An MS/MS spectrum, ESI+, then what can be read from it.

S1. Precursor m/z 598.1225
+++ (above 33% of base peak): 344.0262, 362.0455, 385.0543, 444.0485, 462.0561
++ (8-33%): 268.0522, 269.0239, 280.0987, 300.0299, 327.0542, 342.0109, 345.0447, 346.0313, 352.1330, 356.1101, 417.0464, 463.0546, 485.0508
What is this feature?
Tentative formulas, best first: C28H24NO14+ (score 0.11, explains 97%). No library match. tR 2.9 min.

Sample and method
Organism: Niallia circulans
MS platform: micrOTOF-Q II
Preparation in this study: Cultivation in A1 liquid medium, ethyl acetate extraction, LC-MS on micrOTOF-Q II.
Extract: ethyl acetate
Material: culture extract
Medium: A1 liquid medium
Data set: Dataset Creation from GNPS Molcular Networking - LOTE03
